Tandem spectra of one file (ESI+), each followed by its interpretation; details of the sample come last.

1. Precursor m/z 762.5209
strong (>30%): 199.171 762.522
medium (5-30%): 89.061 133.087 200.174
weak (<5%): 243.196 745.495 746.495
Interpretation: Tentative composition C36H76NO15+. Another ion of the same compound would help confirm this. RT = 5.6 min

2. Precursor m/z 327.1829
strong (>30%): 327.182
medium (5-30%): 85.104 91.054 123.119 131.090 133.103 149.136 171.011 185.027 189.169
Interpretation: Fragments with one fitting formula: 91.054 C7H7+. Often a marker: 91.054 (benzyl or tropylium); isomers are possible. No formula scored well. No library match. RT = 5.5 min

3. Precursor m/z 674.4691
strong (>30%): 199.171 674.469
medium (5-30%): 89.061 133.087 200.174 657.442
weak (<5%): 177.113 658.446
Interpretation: Tentative composition C32H68NO13+. This spectrum alone may not be enough to confirm it. RT = 5.6 min

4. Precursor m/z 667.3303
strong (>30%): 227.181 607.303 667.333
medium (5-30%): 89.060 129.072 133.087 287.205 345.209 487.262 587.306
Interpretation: Tentative composition C32H52NaO13+. This scan alone may not settle the call. RT = 5.7 min

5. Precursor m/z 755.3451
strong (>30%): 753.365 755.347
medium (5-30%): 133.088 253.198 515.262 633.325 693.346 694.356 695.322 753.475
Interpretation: Tentative composition C35H56NaO16+. Another ion of the same compound would help confirm this. RT = 5.7 min

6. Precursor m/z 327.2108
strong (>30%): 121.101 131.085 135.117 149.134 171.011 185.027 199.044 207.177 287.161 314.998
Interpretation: Fragments with one fitting formula: 135.117 C10H15+, 131.085 C10H11+, 121.101 C9H13+. No formula scored well. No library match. RT = 5.5 min

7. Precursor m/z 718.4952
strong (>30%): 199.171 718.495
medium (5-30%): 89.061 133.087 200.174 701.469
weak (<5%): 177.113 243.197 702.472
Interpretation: Tentative composition C34H72NO14+. Another ion of the same compound would help confirm this. RT = 5.6 min

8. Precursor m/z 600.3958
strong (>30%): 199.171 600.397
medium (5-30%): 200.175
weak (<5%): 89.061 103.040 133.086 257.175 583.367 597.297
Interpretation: Tentative composition C28H58NO12+. This scan alone may not settle the call. RT = 5.7 min

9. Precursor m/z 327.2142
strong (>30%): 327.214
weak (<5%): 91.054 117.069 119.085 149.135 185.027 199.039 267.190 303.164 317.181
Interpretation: Ion formula C16H32NaO5+; adduct and structure open. Another ion of the same compound would help confirm this. RT = 5.6 min

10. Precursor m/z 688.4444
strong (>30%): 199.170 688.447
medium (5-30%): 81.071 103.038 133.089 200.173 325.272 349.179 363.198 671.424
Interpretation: Tentative composition C32H66NO14+. This scan alone may not settle the call. RT = 5.7 min

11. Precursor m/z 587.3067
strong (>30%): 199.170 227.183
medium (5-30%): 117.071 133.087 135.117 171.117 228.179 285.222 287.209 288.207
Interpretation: Tentative composition C29H47O12+. This scan alone may not settle the call. RT = 5.8 min

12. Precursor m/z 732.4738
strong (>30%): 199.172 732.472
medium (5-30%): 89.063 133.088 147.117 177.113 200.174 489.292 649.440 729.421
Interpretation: Ion formula C34H70NO15+; adduct and structure open. This scan alone may not settle the call. Some main peaks are unassigned, so the spectrum may be mixed. RT = 5.7 min

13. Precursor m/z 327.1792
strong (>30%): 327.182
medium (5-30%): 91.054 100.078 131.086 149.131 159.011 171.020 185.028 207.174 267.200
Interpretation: Fragments with one fitting formula: 131.086 C10H11+, 91.054 C7H7+. Often a marker: 91.054 (benzyl or tropylium); isomers are possible. No formula scored well. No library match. RT = 5.5 min

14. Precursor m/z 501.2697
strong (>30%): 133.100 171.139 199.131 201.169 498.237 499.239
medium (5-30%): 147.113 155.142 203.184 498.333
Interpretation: Tentative composition C25H41O10+. This scan alone may not settle the call. Some main peaks are unassigned, so the spectrum may be mixed. RT = 5.5 min

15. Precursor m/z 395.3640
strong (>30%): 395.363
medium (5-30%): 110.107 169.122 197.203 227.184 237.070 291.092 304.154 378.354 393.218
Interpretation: Tentative composition C24H47N2O2+. This scan alone may not settle the call. RT = 5.5 min

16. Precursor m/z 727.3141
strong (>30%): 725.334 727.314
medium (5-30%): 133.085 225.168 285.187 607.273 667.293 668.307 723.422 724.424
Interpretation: Mass differences fit C2H4O2 to 667.293. No formula scored well. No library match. RT = 5.4 min

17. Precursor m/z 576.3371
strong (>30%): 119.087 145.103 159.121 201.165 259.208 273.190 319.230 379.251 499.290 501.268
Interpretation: No formula scored well. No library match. RT = 5.5 min

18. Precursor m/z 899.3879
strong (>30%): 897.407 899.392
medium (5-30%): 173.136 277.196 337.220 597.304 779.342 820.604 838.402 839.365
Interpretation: Tentative composition C41H64NaO20+. This scan alone may not settle the call. RT = 5.7 min

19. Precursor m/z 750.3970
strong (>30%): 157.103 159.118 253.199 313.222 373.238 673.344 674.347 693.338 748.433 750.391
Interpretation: No formula scored well. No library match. RT = 5.7 min

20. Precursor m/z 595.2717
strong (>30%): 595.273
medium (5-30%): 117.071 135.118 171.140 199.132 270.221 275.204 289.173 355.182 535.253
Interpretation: Tentative composition C28H44NaO12+. This scan alone may not settle the call. RT = 5.5 min

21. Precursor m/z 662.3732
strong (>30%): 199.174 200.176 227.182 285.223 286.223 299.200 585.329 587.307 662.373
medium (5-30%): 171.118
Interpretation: Tentative composition C32H56NO13+. Another ion of the same compound would help confirm this. RT = 5.7 min

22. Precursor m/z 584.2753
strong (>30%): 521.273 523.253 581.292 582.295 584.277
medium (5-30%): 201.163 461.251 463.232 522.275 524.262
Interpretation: Tentative composition C27H44NaO12+. What was isolated is the M+1 isotope of that ion. RT = 5.5 min

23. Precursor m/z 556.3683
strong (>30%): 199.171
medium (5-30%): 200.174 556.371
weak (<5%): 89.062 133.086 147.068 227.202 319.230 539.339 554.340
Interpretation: Tentative composition C26H54NO11+. This scan alone may not settle the call. RT = 5.7 min

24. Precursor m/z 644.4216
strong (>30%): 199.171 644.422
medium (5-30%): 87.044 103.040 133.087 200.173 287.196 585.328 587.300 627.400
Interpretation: Tentative composition C30H62NO13+. This scan alone may not settle the call. RT = 5.7 min

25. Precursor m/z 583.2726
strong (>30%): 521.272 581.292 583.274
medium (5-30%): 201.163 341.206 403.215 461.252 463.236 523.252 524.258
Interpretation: Tentative composition C27H44NaO12+. This scan alone may not settle the call. RT = 5.5 min.
Assigned peaks: m/z 201.163 C15H21+; m/z 341.206 C20H30NaO3+; m/z 403.215 C16H35O11+ loss of C11H9NaO; m/z 521.272 C26H42NaO9+ loss of CH2O3; m/z 583.274 precursor

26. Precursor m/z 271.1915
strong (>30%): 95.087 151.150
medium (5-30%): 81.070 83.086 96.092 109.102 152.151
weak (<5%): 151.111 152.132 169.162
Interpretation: Ion formula C15H27O4+; adduct and structure open. This scan alone may not settle the call. RT = 5.6 min

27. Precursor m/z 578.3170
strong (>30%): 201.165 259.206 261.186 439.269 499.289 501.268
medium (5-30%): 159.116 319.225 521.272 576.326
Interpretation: Tentative composition C27H48NO12+. This scan alone may not settle the call. RT = 5.5 min.
Assigned peaks: m/z 159.116 C12H15+; m/z 259.206 C18H27O+; m/z 261.186 C17H25O2+; m/z 319.225 C20H31O3+; m/z 439.269 C24H39O7+ loss of C3H9NO5; m/z 499.289 C26H43O9+ loss of CH5NO3; m/z 501.268 C25H41O10+ loss of C2H7NO2
Chance of each structure for C27H44O12 [M+NH4]+: CC(C)C1CCC(COC2OC(CO)C(O)C(O)C2O)=C2CCC(COC3OC(CO)C(O)C(O)C3O)=CC21: 6%; CC1=CC2C(=C(COC3OC(CO)C(O)C(O)C3O)CCC2C(C)COC2OC(CO)C(O)C(O)C2O)CC1: 6%; not listed: 88%

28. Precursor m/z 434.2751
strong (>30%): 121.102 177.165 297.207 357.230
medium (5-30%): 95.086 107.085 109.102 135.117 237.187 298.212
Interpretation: Ion formula C21H40NO8+; adduct and structure open. This scan alone may not settle the call. RT = 5.7 min

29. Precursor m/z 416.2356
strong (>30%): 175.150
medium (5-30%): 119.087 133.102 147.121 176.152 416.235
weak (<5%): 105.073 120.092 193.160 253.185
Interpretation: Tentative composition C23H34N3O2S+. This scan alone may not settle the call. RT = 5.5 min

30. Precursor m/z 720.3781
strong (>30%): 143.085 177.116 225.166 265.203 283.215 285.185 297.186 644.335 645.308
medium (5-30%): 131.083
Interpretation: Tentative composition C34H58NO15+. Another ion of the same compound would help confirm this. RT = 5.5 min.
Assigned peaks: m/z 143.085 C11H11+; m/z 265.203 C16H27NO2+•; m/z 285.185 C19H25O2+; m/z 644.335 C32H52O13+•; m/z 645.308 C31H49O14+ loss of C3H9NO

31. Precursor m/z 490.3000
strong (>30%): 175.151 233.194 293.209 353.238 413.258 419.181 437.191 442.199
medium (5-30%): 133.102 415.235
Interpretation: Tentative composition C24H44NO9+. This scan alone may not settle the call. Some main peaks are unassigned, so the spectrum may be mixed. RT = 5.4 min

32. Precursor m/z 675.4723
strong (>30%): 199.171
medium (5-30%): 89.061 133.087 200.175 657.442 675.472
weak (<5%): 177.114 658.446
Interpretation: Ion formula C32H68NO13+; adduct and structure open. What was isolated is the M+1 isotope of that ion. RT = 5.6 min

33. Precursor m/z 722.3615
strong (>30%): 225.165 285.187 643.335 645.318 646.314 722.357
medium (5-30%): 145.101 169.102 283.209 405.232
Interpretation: Tentative composition C33H56NO16+. This scan alone may not settle the call. RT = 5.4 min

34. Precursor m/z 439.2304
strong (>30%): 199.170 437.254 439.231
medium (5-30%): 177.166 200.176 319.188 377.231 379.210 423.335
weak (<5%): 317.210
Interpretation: Ion C21H36NaO8+, likely [M+Na]+ of C21H36O8; structure open. RT = 5.7 min.
Assigned peaks: m/z 199.170 C12H23O2+; m/z 377.231 C20H34NaO5+ loss of CH2O3; m/z 439.231 precursor
Chance of each structure for C21H36O8 [M+Na]+: [(2S,3S,4R)-2,3,4-triacetyloxytridecyl] acetate, CCCCCCCCCC(OC(C)=O)C(OC(C)=O)C(COC(C)=O)OC(C)=O: 16%; [7-acetyloxy-4,4-bis(3-acetyloxypropyl)heptyl] acetate, CC(=O)OCCCC(CCCOC(C)=O)(CCCOC(C)=O)CCCOC(C)=O: 9%; not listed: 75%

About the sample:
Organism: Homo sapiens
Mass spectrometer: maXis
Study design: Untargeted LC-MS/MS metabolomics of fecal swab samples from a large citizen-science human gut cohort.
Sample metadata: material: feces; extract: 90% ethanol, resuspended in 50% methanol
Dataset: AmericanGut3K dataset
